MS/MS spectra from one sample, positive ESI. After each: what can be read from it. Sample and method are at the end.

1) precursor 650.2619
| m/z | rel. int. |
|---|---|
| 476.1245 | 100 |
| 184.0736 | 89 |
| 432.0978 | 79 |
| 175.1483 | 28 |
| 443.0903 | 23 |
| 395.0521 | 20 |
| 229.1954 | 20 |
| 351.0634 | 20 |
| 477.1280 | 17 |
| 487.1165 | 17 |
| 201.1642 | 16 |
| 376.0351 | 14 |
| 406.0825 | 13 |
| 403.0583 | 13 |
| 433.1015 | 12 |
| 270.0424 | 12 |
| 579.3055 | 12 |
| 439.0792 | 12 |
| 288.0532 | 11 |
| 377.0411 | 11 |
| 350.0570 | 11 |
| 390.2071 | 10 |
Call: No confident match or formula. Retention time: 445 s.

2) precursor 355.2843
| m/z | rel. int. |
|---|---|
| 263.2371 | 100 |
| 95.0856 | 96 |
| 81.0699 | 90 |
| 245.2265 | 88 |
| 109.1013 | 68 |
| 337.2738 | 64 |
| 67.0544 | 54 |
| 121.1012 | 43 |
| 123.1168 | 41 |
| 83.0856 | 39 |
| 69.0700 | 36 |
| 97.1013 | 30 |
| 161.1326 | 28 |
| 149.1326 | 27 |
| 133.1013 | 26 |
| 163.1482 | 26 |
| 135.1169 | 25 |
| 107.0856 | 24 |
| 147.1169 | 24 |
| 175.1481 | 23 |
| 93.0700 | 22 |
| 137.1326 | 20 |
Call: Mass differences fit H2O to 337.2738. C21H39O4+; most likely C21H38O4 as [M+H]+. No structure assigned. Confidence 0.97. Retention time: 450 s.

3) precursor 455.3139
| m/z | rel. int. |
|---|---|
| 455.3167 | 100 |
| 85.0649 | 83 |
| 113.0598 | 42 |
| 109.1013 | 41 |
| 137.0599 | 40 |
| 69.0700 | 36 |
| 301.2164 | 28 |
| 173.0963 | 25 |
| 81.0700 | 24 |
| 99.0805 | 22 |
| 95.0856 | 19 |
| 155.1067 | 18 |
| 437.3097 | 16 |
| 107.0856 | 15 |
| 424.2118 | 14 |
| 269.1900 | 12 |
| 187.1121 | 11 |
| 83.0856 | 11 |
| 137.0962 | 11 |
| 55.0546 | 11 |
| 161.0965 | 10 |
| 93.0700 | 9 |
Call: Best ion formula, uncertain: C29H43O4+. Confidence 0.79. Retention time: 445 s.

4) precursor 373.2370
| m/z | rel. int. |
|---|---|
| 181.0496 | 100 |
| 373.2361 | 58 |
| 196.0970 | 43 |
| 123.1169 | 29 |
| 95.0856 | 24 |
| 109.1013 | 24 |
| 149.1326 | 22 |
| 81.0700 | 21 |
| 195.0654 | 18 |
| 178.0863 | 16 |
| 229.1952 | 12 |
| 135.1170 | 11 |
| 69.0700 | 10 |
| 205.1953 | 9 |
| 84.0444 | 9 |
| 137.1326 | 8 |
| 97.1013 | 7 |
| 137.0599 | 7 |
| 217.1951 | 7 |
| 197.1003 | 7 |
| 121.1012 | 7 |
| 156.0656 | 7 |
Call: C23H33O4+; most likely C23H32O4 as [M+H]+. No structure assigned. This scan alone may not settle the call. Confidence 0.81. Retention time: 444 s.

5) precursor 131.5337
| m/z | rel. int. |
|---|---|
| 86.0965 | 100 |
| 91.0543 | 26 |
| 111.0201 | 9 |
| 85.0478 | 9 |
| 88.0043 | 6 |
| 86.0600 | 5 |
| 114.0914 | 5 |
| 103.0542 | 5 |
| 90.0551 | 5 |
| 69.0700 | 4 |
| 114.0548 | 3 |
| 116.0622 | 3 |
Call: Unassigned. Retention time: 452 s.

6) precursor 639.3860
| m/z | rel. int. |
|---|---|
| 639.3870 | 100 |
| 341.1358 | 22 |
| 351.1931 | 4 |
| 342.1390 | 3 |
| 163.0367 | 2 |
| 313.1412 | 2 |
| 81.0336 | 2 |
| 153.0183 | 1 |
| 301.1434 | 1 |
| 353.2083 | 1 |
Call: C36H56NaO8+; most likely C36H56O8 as [M+Na]+. No structure assigned. This scan alone may not settle the call. Confidence 0.86. Retention time: 460 s.

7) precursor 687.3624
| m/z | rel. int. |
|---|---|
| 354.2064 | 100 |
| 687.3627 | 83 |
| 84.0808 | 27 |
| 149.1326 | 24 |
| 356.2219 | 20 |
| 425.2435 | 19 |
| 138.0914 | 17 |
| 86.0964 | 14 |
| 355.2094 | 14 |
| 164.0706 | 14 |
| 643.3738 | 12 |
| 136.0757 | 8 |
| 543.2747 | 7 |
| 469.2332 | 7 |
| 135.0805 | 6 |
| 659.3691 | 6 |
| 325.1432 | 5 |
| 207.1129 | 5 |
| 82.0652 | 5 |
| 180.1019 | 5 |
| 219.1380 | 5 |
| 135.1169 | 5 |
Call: Mass differences fit CO2 to 643.3738. By mass alone: 149.1326 C11H17+, 138.0914 C8H12NO+, 84.0808 C5H10N+. Retention time: 447 s.

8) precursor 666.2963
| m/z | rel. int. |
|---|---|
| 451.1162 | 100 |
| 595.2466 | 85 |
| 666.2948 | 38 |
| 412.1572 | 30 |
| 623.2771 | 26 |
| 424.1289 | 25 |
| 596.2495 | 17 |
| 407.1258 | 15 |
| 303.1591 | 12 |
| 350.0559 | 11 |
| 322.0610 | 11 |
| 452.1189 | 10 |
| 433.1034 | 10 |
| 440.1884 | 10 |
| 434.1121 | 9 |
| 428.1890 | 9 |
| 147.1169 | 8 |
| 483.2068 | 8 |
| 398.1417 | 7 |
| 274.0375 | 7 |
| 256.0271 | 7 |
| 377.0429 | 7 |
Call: By mass alone: 147.1169 C11H15+. Retention time: 442 s.

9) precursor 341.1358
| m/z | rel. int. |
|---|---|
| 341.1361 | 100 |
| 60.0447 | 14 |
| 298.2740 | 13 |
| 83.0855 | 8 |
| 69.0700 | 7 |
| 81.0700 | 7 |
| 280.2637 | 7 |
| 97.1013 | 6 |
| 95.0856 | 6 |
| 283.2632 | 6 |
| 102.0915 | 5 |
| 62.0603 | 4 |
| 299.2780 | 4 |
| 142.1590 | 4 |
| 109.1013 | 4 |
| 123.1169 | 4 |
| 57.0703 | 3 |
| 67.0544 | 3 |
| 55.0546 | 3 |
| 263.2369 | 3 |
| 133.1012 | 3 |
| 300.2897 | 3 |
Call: By mass alone: 83.0855 C6H11+, 69.0700 C5H9+, 60.0447 C2H6NO+. Retention time: 450 s.

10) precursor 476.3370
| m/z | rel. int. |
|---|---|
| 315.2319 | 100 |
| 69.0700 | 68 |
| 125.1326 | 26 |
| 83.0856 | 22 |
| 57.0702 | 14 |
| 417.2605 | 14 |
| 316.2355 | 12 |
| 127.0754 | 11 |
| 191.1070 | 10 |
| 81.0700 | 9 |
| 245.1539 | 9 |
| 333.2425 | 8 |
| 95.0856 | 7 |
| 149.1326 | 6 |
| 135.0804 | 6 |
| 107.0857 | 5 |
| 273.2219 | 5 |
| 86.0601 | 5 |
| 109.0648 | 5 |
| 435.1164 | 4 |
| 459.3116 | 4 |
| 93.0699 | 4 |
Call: Tentatively Chaxine B, CC(C)C(C)C=CC(C)C1CCC2C(=CC(=O)OC3(C)CCC(O)CC3=O)C(=O)CCC21C or a related isomer (C28H42O5, [M+NH4]+). Confidence 0.51. Retention time: 455 s.
Candidates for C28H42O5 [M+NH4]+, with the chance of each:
  Chaxine B, CC(C)C(C)C=CC(C)C1CCC2C(=CC(=O)OC3(C)CCC(O)CC3=O)C(=O)CCC21C: 33%
  CC(C)C(C)C=CC(C)C1CCC2C(=CC(=O)OC3CCC(C)(O)C(=O)C3)C(=O)CCC21C: 14%
  none of these: 53%

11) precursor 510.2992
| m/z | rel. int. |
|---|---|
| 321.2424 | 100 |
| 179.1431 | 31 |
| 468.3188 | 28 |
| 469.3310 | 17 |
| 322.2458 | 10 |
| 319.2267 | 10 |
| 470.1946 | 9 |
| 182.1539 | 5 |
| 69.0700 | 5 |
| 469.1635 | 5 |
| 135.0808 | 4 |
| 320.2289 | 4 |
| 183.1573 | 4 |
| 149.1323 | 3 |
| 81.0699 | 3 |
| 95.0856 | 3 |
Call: By mass alone: 69.0700 C5H9+. Ranked ion formulas (unconfirmed): C26H44N3O5S+ (67% of fragment height). Retention time: 450 s.

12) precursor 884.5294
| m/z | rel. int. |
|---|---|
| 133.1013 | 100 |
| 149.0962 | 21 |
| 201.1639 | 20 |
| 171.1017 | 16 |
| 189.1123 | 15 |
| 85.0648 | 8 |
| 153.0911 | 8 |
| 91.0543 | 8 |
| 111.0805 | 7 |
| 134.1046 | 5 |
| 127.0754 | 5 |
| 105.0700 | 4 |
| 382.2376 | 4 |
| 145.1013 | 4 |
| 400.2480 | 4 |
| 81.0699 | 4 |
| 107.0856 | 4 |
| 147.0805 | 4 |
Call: Best ion formula, uncertain: C48H74N3O12+. This ion alone may not settle the call. Confidence 0.62. Retention time: 457 s.

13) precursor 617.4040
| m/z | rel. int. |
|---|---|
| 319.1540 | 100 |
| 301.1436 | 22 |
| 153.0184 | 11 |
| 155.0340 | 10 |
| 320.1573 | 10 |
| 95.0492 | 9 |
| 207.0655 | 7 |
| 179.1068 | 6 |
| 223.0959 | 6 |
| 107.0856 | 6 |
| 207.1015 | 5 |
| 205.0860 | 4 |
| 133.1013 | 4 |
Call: Best ion formula, uncertain: C36H57O8+. This ion alone may not settle the call. Confidence 0.54. Retention time: 461 s.

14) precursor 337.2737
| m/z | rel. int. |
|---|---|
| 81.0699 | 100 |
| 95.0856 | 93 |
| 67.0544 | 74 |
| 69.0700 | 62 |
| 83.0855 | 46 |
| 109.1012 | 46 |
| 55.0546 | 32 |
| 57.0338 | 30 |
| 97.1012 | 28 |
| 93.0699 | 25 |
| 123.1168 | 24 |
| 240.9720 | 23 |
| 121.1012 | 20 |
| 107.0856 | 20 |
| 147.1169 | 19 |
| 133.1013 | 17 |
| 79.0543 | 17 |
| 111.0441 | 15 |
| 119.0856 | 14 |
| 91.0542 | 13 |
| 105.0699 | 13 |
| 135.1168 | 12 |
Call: By mass alone: 95.0856 C7H11+, 81.0699 C6H9+, 67.0544 C5H7+. Ranked ion formulas (unconfirmed): C21H37O3+ (96% of fragment height). Retention time: 449 s.

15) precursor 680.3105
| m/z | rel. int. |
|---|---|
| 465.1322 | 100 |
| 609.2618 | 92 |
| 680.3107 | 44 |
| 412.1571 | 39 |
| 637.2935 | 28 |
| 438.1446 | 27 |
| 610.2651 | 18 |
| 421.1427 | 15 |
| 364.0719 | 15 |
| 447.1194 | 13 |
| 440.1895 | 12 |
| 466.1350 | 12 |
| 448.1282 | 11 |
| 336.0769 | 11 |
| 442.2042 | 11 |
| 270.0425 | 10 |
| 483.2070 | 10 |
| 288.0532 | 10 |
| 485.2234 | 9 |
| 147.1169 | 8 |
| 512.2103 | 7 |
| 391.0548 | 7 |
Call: By mass alone: 147.1169 C11H15+. Retention time: 446 s.

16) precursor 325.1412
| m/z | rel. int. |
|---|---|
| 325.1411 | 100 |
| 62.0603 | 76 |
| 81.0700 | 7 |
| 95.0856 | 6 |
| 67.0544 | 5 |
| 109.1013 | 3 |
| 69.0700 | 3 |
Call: Ion formula C18H22NaO4+; adduct and structure open. This ion alone may not settle the call. Retention time: 451 s.

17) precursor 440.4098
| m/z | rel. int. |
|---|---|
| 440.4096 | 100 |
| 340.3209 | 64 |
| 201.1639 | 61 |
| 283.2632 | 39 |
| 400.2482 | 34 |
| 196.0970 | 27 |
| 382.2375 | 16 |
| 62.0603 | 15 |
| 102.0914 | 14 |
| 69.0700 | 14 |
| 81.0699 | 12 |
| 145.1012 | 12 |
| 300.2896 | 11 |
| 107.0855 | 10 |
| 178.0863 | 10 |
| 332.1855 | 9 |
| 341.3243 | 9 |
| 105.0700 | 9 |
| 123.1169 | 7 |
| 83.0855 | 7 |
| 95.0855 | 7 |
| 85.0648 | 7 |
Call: Best ion formula, uncertain: C27H54NO3+. Confidence 0.56. Retention time: 448 s.
Candidates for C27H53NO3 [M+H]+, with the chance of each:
  CCCCCCCCCCCCCCCC(=O)OCCN1C(C)(C)CC(O)CC1(C)C (in silico): 14%
  none of these: 86%

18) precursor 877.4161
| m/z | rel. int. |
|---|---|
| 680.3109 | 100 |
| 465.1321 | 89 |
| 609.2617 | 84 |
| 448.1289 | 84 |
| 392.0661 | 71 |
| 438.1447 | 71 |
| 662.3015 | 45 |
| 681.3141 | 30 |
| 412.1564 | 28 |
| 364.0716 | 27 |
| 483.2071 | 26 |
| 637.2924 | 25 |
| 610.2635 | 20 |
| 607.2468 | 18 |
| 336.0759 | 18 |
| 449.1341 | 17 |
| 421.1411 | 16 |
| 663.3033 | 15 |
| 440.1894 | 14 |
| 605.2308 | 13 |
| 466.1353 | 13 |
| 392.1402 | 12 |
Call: No confident match or formula. Retention time: 452 s.

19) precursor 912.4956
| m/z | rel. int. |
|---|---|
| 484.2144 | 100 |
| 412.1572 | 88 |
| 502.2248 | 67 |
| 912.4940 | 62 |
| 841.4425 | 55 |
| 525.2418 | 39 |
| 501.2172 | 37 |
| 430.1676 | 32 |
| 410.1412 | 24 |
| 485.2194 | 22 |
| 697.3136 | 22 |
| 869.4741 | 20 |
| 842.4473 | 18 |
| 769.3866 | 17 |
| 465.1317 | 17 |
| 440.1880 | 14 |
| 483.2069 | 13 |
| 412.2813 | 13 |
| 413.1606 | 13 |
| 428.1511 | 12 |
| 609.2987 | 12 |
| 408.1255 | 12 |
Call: No confident match or formula. Retention time: 442 s.

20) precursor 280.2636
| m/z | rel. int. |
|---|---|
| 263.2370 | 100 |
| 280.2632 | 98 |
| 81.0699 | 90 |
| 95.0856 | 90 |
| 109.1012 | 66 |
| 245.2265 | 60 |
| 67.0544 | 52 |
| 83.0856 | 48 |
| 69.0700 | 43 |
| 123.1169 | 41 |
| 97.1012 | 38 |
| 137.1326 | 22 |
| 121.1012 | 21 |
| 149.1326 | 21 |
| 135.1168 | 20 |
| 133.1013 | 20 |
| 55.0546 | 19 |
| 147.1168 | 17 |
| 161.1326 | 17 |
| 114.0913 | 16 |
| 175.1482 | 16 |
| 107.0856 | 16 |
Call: Mass differences fit NH3 to 263.2370, H2O + NH3 to 245.2265. A weak lead: FA 18:2 amide, C18H33NO, [M+H]+. Confidence 0.66. Retention time: 458 s.

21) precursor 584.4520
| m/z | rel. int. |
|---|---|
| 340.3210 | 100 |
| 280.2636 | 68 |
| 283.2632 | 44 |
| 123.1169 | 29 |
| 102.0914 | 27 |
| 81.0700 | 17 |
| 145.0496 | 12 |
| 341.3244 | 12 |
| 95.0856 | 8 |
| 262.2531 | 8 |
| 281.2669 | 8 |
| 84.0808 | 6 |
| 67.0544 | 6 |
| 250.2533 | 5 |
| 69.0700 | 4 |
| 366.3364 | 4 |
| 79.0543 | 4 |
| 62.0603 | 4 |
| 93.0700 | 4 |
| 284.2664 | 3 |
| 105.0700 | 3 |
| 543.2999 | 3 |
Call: Fragments: 340.3210 C21H42NO2+, 280.2636 C18H34NO+. C33H62NO7+; most likely C33H61NO7 as [M+H]+. No structure assigned. Class: Fatty Acyls. Confidence 0.89. Retention time: 446 s.
Candidates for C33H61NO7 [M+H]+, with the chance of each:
  CCCCCCCCCCCCCCCC(=O)OCCN1C(C)(C)CC(OC(=O)CCC(=O)OCCO)CC1(C)C (in silico): 19%
  none of these: 81%

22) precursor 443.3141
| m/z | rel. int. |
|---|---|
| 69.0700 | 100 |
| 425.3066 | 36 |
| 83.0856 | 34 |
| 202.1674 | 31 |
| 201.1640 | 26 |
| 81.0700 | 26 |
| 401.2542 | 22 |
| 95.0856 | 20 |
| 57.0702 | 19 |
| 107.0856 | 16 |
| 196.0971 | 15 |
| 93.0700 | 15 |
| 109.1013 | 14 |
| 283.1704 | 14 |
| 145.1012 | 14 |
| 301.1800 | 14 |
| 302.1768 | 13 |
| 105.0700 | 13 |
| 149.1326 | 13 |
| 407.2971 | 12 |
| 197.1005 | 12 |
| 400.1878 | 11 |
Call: Best ion formula, uncertain: C28H43O4+. Confidence 0.56. Retention time: 449 s.

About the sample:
Source: Alternaria
MS platform: Q Exactive
Method: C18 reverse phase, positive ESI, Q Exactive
Material: fungal culture extract
Time: 3 weeks
Extract: ethyl acetate
Dataset: Chemical and Genetic Fungal Diversity
